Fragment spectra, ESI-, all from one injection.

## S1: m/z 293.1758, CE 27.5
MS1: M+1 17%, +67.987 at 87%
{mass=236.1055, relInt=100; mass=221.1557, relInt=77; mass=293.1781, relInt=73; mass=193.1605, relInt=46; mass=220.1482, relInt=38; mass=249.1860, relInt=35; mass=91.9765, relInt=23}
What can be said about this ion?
[M-H]- of C17H26O4; probably CC(C)(C)C1=CC(O)(CCC(=O)O)C=C(C(C)(C)C)C1=O or a near isomer. Likely class: Prenol lipids. Elutes at 350 s.
Peak formulas, by exact mass: 193.1605 C13H21O-; 220.1482 C14H20O2-•; 221.1557 C14H21O2-; 236.1055 C13H16O4-•; 249.1860 C16H25O2-; 293.1781 C17H25O4- precursor
Chance of each structure for C17H26O4 [M-H]-: CC(C)(C)C1=CC(O)(CCC(=O)O)C=C(C(C)(C)C)C1=O, p=0.43; none of these, p=0.57

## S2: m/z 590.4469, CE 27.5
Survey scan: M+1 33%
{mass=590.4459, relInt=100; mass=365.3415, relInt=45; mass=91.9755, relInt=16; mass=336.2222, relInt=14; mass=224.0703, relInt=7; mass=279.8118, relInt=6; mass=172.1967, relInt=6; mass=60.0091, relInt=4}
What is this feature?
Candidate ion formulas, none certain: C32H64NO6S- (score 0.28, explains 80%). Elutes at 354 s.

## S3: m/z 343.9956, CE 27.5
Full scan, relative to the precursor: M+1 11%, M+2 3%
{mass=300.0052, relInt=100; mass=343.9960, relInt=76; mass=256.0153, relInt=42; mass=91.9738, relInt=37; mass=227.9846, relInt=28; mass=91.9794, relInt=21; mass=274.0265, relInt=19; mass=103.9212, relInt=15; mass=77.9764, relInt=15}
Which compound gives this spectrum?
Neutral losses: CO2 to 300.0052. Candidate ion formulas, none certain: C7H11N3O9PS- (score 0.19, explains 82%). Elutes at 364 s.

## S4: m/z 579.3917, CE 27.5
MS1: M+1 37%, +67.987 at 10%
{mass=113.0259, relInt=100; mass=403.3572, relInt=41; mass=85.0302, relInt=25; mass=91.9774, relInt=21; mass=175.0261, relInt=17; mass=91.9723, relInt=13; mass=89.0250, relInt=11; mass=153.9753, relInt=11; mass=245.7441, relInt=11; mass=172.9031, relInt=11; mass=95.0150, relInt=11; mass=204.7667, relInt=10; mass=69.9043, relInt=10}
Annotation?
Likely formula C33H56O8 ([M-H]-, ion C33H55O8-). Elutes at 382 s.
Peak formulas, by exact mass: 85.0302 C4H5O2-; 89.0250 C3H5O3-; 95.0150 C5H3O2-; 113.0259 C5H5O3-; 175.0261 C6H7O6-; 403.3572 C27H47O2-
Chance of each structure for C33H56O8 [M-H]-: CCCCCCCCCCCCCCCCCCCCCc1cc(O)cc(OC2OC(C(=O)O)C(O)C(O)C2O)c1 (in silico), p=0.19; none of these, p=0.81

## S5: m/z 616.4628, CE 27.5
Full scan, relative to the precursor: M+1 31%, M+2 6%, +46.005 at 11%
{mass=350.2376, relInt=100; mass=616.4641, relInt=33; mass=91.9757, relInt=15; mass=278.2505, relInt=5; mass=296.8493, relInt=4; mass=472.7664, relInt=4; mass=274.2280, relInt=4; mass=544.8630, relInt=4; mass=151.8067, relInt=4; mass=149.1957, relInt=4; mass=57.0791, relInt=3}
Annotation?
Candidate ion formulas, none certain: C34H66NO6S- (score 0.13, explains 53%). Elutes at 390 s.

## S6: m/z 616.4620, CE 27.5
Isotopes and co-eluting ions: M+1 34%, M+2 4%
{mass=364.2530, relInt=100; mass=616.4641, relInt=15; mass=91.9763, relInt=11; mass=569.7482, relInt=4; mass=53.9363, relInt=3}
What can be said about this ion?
Ion formula probably C34H66NO6S-. Elutes at 413 s.
Peak formulas, by exact mass: 364.2530 C18H38NO4S-; 616.4641 C34H66NO6S- precursor
Chance of each structure for C34H67NO6S [M-H]-: Flavocristamide A, CC(C)CCCCCCCCCC=CC(O)C(CS(=O)(=O)O)NC(=O)CC(O)CCCCCCCCCCCC(C)C, p=0.24; none of these, p=0.76

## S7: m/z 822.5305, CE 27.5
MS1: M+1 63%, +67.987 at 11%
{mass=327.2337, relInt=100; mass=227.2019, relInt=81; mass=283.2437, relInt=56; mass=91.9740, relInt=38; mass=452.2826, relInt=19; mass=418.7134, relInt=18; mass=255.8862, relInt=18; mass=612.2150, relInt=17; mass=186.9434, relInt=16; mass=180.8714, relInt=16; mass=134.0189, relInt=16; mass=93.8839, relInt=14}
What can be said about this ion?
Likely formula C44H76NO8P ([M+HCOO]-, ion C45H77NO10P-). Likely class: Glycerophospholipids. Elutes at 418 s.
Peak formulas, by exact mass: 227.2019 C14H27O2-; 283.2437 C21H31-

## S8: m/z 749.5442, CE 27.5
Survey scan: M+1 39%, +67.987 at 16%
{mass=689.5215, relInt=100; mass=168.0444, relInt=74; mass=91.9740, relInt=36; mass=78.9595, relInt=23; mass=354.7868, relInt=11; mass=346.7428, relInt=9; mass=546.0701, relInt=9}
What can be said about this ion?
Likely the lipid SM 33:1;O3 (C38H77N2O7P, [M+HCOO]-). Elutes at 433 s.
Peak formulas, by exact mass: 78.9595 O3P-; 168.0444 C4H11NO4P-; 689.5215 C37H74N2O7P-

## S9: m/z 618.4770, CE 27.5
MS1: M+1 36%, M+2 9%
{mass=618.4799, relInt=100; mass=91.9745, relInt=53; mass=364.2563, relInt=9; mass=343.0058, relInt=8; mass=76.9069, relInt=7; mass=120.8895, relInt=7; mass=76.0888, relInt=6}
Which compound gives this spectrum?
By mass alone: 76.0888 C2H10N3-. Candidate ion formulas, none certain: C34H68NO6S- (score 0.09, explains 50%). Elutes at 434 s.

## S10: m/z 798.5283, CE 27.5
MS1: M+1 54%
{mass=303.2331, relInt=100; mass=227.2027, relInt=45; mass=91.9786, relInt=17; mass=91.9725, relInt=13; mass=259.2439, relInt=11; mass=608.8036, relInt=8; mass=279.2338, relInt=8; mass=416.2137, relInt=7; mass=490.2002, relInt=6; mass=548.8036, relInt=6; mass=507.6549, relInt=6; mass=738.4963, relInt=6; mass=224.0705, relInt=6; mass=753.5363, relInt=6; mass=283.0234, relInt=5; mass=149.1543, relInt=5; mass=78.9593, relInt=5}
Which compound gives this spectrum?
Likely the lipid PC 34:4 (C42H76NO8P, [M+HCOO]-). Elutes at 435 s.
Peak formulas, by exact mass: 78.9593 O3P-; 224.0705 C7H15NO5P-; 227.2027 C14H27O2-; 259.2439 C19H31-; 279.2338 C18H31O2-; 283.0234 C8H12O9P-; 303.2331 C20H31O2-

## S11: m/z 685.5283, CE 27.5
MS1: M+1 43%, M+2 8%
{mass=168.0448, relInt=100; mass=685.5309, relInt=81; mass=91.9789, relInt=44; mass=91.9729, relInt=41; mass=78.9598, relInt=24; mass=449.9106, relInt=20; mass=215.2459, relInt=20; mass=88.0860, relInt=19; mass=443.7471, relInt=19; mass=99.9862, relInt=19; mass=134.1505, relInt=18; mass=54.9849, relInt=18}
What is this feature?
Likely formula C38H75N2O6P ([M-H]-, ion C38H74N2O6P-). Elutes at 451 s.

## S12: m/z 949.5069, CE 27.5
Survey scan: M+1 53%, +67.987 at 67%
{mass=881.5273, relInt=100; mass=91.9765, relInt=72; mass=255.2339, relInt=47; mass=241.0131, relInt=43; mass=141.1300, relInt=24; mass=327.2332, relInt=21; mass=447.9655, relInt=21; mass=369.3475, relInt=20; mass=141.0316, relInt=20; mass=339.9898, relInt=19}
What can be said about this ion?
Ion formula probably C48H79NaO15P-. This ion alone may not settle the call. Elutes at 453 s.
Peak formulas, by exact mass: 141.1300 C9H17O-; 255.2339 C16H31O2-

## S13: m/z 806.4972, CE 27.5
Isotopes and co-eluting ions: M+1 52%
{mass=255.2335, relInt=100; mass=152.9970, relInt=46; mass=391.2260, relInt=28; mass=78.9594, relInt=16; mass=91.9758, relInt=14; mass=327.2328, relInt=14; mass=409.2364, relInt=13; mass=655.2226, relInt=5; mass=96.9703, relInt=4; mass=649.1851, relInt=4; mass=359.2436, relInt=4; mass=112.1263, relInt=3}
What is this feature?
A weak lead: PS 38:6, C44H74NO10P, [M-H]-. Elutes at 461 s.
Peak formulas, by exact mass: 78.9594 O3P-; 96.9703 H2O4P-; 152.9970 C3H6O5P-; 255.2335 C16H31O2-; 391.2260 C19H36O6P-; 409.2364 C19H38O7P-

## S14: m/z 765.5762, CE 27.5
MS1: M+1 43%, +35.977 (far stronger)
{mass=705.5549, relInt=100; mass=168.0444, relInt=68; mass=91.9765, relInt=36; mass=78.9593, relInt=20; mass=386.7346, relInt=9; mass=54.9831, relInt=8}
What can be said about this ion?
Likely the lipid SM 34:0;O3 (C39H81N2O7P, [M+HCOO]-). Elutes at 464 s.
Peak formulas, by exact mass: 78.9593 O3P-; 168.0444 C4H11NO4P-; 705.5549 C38H78N2O7P-

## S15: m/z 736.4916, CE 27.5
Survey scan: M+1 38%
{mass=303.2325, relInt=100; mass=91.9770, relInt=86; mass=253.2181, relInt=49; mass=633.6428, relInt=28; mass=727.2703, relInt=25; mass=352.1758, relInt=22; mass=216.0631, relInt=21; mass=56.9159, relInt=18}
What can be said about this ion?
Likely formula C41H72NO8P ([M-H]-, ion C41H71NO8P-). Elutes at 470 s.

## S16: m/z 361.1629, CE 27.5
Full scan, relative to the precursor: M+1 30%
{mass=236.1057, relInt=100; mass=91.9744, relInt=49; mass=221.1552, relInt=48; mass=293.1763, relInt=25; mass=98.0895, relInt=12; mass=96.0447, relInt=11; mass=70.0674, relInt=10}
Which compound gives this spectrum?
By mass alone: 70.0674 C4H8N-. Candidate ion formulas, none certain: C20H25O6- (score 0.22, explains 74%). Elutes at 473 s.

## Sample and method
Source: Mus musculus
Acquired on: Thermo Q Exactive Orbitrap
Treatment: dimethyl fumarate
Material: blood plasma
Medium: control diet
Sample metadata: chromatography: Reversed phase; Thermo Acclaim C30 (150 x 2.1mm,3um); diet: ctrl; sample source: Plasma
Project: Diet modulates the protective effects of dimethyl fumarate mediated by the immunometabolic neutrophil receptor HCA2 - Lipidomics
